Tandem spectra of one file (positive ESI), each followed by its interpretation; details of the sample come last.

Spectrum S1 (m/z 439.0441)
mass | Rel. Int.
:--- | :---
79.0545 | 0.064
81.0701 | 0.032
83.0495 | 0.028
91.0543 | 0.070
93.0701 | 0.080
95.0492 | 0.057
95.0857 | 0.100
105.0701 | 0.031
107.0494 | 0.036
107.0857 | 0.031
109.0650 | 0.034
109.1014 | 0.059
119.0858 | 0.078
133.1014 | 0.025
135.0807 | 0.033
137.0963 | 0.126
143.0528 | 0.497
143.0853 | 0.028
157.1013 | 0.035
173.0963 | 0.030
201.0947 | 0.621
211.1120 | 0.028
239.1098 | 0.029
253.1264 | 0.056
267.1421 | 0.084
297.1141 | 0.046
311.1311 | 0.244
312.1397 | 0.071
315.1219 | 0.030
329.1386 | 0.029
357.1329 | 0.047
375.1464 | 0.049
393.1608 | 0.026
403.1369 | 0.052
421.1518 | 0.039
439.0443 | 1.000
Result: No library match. No formula scored well. Low-mass fragments fit 157.1013 C12H13+, 137.0963 C9H13O+, 135.0807 C9H11O+, 119.0858 C9H11+, 109.1014 C8H13+, 109.0650 C7H9O+, 107.0857 C8H11+, 107.0494 C7H7O+, 105.0701 C8H9+, 95.0857 C7H11+, 95.0492 C6H7O+, 93.0701 C7H9+, 91.0543 C7H7+, 81.0701 C6H9+, 79.0545 C6H7+. tR 4.5 min.

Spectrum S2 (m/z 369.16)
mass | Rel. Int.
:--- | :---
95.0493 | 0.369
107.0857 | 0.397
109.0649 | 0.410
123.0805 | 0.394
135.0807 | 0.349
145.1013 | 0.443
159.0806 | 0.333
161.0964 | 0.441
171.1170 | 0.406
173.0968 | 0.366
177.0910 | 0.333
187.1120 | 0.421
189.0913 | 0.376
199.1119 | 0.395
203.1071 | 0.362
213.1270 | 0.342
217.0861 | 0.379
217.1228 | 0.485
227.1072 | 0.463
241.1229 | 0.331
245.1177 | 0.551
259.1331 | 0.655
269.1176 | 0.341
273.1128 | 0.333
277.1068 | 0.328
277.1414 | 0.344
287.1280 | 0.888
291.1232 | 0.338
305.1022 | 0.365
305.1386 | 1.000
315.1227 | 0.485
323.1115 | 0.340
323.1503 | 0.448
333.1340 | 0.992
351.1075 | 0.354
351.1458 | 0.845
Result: Likely calcium adduct ion: CaC12H31N3O5S+. Confidence 0.55. tR 4.6 min.

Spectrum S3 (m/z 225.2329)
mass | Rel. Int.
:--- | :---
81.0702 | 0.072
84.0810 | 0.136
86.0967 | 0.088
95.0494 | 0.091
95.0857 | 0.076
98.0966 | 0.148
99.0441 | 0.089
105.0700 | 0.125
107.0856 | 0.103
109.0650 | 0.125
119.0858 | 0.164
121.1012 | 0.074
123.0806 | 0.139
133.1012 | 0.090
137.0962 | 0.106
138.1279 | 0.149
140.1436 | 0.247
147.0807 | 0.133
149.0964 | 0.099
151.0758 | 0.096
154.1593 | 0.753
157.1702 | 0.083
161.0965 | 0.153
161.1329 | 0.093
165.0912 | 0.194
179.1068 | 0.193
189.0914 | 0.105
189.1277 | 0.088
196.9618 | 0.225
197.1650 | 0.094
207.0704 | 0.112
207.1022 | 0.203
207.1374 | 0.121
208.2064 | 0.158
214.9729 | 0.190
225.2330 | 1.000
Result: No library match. No formula scored well. Low-mass fragments fit 157.1702 C9H21N2+, 154.1593 C10H20N+, 140.1436 C9H18N+, 138.1279 C9H16N+, 98.0966 C6H12N+, 95.0857 C7H11+, 86.0967 C5H12N+, 84.0810 C5H10N+, 81.0702 C6H9+. tR 4.7 min.

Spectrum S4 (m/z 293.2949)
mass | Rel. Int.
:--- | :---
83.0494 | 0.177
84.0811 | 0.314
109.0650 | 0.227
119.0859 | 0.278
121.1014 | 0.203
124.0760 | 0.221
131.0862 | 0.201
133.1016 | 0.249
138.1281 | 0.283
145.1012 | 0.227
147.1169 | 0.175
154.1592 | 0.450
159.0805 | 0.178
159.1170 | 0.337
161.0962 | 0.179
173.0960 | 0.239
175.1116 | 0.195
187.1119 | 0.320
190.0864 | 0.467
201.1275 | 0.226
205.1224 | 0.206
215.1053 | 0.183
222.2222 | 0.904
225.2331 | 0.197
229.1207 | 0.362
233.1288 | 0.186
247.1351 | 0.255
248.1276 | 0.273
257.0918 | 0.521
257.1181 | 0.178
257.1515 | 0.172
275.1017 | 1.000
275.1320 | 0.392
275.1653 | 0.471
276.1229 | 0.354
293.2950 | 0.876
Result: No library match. No formula scored well. Low-mass fragments fit 154.1592 C10H20N+, 138.1281 C9H16N+, 121.1014 C9H13+, 84.0811 C5H10N+, 83.0494 C5H7O+. tR 4.7 min.

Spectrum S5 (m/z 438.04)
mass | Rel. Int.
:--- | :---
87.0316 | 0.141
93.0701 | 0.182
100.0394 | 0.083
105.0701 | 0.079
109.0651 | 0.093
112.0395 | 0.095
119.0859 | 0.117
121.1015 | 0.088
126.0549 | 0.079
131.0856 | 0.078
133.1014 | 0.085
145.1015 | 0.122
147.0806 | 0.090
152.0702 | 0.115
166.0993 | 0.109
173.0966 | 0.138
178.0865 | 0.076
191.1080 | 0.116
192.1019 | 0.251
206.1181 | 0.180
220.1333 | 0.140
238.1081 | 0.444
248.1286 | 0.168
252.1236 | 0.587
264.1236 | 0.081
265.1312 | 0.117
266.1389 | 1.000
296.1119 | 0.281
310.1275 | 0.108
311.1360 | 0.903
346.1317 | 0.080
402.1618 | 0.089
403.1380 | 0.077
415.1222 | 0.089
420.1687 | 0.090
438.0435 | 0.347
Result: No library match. No formula scored well. Low-mass fragments fit 145.1015 C11H13+, 133.1014 C10H13+, 131.0856 C10H11+, 121.1015 C9H13+, 119.0859 C9H11+, 112.0395 C5H6NO2+, 109.0651 C7H9O+, 105.0701 C8H9+, 100.0394 C4H6NO2+, 93.0701 C7H9+. tR 4.7 min.

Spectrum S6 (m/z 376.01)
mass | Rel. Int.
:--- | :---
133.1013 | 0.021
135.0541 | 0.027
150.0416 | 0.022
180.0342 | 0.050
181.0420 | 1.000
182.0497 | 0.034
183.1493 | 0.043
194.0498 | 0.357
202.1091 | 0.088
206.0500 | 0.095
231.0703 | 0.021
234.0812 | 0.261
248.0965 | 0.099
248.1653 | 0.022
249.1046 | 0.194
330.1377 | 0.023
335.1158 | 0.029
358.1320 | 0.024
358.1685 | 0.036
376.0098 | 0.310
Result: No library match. No formula scored well. tR 4.7 min.

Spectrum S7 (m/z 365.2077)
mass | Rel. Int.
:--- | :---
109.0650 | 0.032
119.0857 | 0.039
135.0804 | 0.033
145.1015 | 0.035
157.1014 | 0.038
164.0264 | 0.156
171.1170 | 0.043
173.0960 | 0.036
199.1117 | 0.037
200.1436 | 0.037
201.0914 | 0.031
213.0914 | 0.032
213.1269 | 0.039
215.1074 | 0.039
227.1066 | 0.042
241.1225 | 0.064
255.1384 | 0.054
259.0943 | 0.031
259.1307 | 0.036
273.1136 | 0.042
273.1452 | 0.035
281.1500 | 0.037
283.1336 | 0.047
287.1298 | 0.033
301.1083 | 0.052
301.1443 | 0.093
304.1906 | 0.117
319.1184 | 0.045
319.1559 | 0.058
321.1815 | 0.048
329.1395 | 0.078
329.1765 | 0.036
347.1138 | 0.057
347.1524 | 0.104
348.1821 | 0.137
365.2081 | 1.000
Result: Likely calcium adduct ion: CaC13H33N4O5+. Confidence 0.65. tR 4.8 min.

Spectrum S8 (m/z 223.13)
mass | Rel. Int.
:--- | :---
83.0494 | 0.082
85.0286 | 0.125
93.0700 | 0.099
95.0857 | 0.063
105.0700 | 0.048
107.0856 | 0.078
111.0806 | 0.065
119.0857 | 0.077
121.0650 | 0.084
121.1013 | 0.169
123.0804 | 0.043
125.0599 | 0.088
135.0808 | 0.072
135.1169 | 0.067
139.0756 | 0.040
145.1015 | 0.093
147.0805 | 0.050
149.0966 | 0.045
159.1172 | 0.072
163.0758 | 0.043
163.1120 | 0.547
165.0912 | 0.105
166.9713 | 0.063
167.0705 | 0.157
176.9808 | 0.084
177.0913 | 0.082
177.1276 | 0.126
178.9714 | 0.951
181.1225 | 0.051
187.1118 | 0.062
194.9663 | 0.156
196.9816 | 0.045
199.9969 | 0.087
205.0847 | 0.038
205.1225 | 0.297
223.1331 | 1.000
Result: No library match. No formula scored well. Low-mass fragments fit 111.0806 C7H11O+, 95.0857 C7H11+, 85.0286 C4H5O2+, 83.0494 C5H7O+. tR 4.8 min.

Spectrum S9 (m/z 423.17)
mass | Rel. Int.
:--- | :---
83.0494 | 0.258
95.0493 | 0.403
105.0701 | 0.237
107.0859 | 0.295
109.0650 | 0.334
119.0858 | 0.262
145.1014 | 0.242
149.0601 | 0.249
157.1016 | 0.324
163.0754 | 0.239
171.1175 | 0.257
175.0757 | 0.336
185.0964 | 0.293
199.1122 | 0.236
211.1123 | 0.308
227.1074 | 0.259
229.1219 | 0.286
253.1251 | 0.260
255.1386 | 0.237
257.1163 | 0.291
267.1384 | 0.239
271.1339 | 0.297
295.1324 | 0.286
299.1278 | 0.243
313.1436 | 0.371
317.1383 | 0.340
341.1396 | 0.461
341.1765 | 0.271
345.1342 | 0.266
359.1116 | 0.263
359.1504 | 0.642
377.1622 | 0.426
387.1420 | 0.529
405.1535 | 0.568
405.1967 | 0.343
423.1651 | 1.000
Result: Reads as metal adduct ion. Confidence 0.59. tR 4.8 min.

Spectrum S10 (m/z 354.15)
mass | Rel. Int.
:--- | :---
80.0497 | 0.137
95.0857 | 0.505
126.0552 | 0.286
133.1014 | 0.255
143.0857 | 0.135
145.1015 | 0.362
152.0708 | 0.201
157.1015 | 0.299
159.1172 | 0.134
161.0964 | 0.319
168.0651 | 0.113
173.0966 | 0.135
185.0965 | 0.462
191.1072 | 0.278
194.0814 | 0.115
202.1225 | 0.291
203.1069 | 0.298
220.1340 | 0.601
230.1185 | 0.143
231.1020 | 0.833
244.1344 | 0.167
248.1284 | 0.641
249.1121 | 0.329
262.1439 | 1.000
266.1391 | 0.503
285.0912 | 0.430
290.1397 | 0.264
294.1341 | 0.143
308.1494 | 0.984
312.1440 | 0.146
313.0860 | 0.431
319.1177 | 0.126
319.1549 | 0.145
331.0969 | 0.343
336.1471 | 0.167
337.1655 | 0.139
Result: Likely calcium adduct ion: CaC12H30N2O5S+. Confidence 0.68. tR 4.9 min.

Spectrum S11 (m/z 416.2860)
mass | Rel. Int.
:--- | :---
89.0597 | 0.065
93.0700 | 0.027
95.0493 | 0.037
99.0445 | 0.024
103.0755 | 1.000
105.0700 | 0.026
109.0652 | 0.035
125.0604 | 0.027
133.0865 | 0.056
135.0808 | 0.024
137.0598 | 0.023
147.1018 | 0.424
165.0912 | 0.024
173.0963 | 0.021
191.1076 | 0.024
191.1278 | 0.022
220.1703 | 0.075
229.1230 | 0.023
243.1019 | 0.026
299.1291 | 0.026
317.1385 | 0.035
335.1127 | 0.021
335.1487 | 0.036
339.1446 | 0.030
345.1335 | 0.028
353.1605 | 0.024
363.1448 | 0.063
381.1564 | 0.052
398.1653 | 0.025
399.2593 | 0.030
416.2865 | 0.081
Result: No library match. No formula scored well. Low-mass fragments fit 147.1018 C7H15O3+, 133.0865 C6H13O3+, 103.0755 C5H11O2+, 89.0597 C4H9O2+. tR 4.9 min.

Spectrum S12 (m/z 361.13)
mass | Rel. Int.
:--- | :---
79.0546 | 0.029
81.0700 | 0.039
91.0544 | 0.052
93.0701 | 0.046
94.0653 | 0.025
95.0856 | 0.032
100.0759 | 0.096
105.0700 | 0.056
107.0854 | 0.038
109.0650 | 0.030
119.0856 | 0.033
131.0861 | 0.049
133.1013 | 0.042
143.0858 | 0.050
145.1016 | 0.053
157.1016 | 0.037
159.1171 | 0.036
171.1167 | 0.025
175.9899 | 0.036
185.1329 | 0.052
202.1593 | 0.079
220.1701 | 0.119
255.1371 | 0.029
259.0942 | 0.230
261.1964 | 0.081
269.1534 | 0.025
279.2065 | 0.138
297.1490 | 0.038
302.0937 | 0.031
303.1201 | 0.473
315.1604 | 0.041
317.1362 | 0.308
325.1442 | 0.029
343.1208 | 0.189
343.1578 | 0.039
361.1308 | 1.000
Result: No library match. No formula scored well. Low-mass fragments fit 171.1167 C13H15+, 159.1171 C12H15+, 157.1016 C12H13+, 145.1016 C11H13+, 143.0858 C11H11+, 133.1013 C10H13+, 131.0861 C10H11+, 119.0856 C9H11+, 109.0650 C7H9O+, 107.0854 C8H11+, 105.0700 C8H9+, 100.0759 C5H10NO+, 95.0856 C7H11+, 94.0653 C6H8N+, 93.0701 C7H9+, 91.0544 C7H7+, 81.0700 C6H9+, 79.0546 C6H7+. tR 4.9 min.

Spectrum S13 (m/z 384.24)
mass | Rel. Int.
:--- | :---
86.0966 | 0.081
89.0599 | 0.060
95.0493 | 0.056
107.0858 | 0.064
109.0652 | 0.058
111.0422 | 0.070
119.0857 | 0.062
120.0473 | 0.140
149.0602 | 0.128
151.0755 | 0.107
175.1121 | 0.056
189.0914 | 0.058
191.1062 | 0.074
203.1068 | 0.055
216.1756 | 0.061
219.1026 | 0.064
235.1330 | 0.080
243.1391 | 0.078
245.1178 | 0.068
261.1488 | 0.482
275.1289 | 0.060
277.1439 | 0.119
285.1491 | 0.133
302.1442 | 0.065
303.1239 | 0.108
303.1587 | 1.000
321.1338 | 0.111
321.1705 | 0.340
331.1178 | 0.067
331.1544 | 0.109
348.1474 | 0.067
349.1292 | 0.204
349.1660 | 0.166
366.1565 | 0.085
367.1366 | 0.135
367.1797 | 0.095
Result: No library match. No formula scored well. Low-mass fragments fit 119.0857 C9H11+, 109.0652 C7H9O+, 107.0858 C8H11+, 95.0493 C6H7O+, 89.0599 C4H9O2+, 86.0966 C5H12N+. tR 5.0 min.

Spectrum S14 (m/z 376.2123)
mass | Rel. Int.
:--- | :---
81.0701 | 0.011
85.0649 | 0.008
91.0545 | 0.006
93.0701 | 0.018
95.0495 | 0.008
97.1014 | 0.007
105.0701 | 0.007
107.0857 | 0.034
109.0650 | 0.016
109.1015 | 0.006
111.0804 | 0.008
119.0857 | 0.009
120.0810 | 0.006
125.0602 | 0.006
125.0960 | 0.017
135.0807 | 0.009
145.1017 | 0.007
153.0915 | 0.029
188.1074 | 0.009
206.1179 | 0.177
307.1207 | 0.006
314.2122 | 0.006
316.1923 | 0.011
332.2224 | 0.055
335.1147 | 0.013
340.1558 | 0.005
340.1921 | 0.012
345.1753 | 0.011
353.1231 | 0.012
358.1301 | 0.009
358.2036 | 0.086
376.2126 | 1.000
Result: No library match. No formula scored well. Low-mass fragments fit 135.0807 C9H11O+, 119.0857 C9H11+, 109.0650 C7H9O+, 107.0857 C8H11+, 93.0701 C7H9+, 81.0701 C6H9+. tR 5.0 min.

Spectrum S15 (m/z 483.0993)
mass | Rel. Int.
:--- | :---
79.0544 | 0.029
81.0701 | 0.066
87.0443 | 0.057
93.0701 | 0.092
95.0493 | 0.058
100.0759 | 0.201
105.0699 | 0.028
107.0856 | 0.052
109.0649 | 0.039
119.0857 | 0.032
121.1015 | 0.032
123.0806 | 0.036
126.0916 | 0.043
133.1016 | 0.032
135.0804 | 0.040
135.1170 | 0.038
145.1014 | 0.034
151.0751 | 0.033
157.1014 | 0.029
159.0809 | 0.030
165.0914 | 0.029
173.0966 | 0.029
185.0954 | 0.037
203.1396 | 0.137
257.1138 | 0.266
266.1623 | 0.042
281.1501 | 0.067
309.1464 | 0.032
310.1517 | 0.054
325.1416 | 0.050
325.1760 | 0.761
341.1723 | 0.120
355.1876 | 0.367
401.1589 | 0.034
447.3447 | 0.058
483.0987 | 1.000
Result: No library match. No formula scored well. Low-mass fragments fit 126.0916 C7H12NO+, 109.0649 C7H9O+, 107.0856 C8H11+, 100.0759 C5H10NO+, 95.0493 C6H7O+, 93.0701 C7H9+, 87.0443 C4H7O2+, 81.0701 C6H9+. tR 5.1 min.

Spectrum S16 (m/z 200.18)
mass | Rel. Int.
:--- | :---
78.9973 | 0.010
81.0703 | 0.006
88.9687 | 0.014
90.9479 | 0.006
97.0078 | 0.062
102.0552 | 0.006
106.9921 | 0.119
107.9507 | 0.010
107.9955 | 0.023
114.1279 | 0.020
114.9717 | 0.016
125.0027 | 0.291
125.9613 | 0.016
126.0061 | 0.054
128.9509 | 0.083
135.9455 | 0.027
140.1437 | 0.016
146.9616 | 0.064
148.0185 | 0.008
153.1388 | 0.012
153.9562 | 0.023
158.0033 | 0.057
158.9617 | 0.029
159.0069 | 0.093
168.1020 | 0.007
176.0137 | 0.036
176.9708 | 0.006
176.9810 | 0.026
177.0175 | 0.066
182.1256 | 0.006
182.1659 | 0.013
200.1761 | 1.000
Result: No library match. No formula scored well. tR 5.1 min.

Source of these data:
Species named by the depositors: Pseudonitzschia
MS platform: Q-Exactive
Extract: unfiltered
Setting: coastal seawater site
Material: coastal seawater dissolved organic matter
Data set: Pseudonitzschia Metabolomes
Keywords: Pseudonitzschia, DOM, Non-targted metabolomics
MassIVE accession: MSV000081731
